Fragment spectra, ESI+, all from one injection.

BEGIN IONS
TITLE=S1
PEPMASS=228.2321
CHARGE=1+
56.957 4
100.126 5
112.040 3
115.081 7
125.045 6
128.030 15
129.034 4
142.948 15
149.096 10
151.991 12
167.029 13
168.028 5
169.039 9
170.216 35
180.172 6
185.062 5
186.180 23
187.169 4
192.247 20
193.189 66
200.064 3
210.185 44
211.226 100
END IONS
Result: Tentative composition C14H30NO+. A better scan would help confirm this. Some main peaks are unassigned, so the spectrum may be mixed. RT = 19.9 min

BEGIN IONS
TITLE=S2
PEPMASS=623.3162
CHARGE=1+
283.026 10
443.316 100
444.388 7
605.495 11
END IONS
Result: The ion is C27H53NaO12P+. A better scan would help confirm this. RT = 20.0 min

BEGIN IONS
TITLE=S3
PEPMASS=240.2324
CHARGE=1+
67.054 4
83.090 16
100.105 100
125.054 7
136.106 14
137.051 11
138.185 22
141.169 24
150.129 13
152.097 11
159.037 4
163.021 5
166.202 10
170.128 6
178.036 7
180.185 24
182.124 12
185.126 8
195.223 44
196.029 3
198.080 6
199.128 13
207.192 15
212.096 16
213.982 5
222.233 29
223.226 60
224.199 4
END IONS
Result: Tentative composition C15H30NO+. A better scan would help confirm this. Some main peaks are unassigned, so the spectrum may be mixed. RT = 20.0 min

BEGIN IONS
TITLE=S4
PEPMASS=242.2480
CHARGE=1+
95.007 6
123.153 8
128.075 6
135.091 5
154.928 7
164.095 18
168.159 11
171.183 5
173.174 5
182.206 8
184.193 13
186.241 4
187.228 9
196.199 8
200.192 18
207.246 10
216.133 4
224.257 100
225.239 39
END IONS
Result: Tentative composition C15H32NO+. A better scan would help confirm this. Some main peaks are unassigned, so the spectrum may be mixed. RT = 20.1 min

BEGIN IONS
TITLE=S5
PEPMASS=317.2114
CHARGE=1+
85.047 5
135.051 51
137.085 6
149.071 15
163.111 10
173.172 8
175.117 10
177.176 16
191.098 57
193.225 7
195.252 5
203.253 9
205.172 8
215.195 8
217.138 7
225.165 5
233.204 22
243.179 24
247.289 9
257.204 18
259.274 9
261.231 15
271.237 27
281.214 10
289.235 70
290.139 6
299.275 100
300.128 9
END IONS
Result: The ion is C20H29O3+. A better scan would help confirm this. Some main peaks are unassigned, so the spectrum may be mixed. RT = 20.1 min

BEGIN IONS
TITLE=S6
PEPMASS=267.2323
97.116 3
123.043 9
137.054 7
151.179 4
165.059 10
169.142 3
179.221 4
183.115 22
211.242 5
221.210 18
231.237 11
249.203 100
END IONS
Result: The ion is C17H31O2+. A better scan would help confirm this. Some main peaks are unassigned, so the spectrum may be mixed. RT = 20.2 min

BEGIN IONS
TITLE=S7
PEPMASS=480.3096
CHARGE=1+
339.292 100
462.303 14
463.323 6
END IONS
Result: The ion is C23H47NO7P+. A better scan would help confirm this. RT = 20.3 min

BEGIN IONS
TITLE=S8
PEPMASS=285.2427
81.015 4
95.085 7 C7H11+
109.085 6
111.075 5
137.095 7
211.244 27
225.082 5
229.257 28
243.277 9
257.305 5
267.232 100 C17H31O2+ (H2O lost)
268.176 3
END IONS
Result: C17H33O3+; most likely C17H32O3 as [M+H]+. No structure assigned. Confidence 0.79. RT = 20.3 min

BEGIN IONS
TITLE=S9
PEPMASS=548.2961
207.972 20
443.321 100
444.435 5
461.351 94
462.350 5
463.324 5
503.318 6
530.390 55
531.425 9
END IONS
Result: The ion is C24H48NNaO9P+. A better scan would help confirm this. Some main peaks are unassigned, so the spectrum may be mixed. RT = 20.4 min

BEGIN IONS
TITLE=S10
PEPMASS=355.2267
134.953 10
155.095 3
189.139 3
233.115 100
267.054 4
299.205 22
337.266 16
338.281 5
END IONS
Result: The ion is C23H31O3+. A better scan would help confirm this. RT = 20.4 min

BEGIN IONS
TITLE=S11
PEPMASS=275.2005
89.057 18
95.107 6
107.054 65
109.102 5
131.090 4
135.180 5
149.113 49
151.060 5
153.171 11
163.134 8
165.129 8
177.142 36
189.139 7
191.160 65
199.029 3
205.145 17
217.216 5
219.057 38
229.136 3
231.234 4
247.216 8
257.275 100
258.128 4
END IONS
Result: The ion is C18H27O2+. A better scan would help confirm this. Some main peaks are unassigned, so the spectrum may be mixed. RT = 20.5 min

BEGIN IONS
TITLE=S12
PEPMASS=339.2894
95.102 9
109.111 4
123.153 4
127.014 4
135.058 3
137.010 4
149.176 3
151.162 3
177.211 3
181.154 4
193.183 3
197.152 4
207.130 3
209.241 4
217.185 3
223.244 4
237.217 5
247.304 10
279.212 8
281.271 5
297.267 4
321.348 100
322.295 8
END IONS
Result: The ion is C21H39O3+. A better scan would help confirm this. Some main peaks are unassigned, so the spectrum may be mixed. RT = 20.5 min

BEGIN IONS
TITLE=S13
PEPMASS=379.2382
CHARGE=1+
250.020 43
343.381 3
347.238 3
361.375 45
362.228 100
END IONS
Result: Tentative composition C24H31N2O2+. A better scan would help confirm this. Some main peaks are unassigned, so the spectrum may be mixed. RT = 20.6 min

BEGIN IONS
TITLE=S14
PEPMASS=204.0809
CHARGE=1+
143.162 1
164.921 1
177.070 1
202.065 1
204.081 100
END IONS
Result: Tentative composition C15H10N+. RT = 20.6 min

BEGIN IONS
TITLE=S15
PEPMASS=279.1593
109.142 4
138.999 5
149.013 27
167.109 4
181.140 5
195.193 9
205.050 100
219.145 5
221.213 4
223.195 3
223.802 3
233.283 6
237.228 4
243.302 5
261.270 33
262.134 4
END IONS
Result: The ion is C16H23O4+. A better scan would help confirm this. Some main peaks are unassigned, so the spectrum may be mixed. RT = 20.6 min

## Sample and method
Sample origin: Homo sapiens
Mass spectrometer: LTQ Orbitrap Velos
Sample metadata: time: 36 h; material: primary lung fibroblasts; treatment: mock infection (no virus); method: lipidomics LC-MS/MS, positive mode, HSS T3, LTQ Orbitrap Velos
Dataset: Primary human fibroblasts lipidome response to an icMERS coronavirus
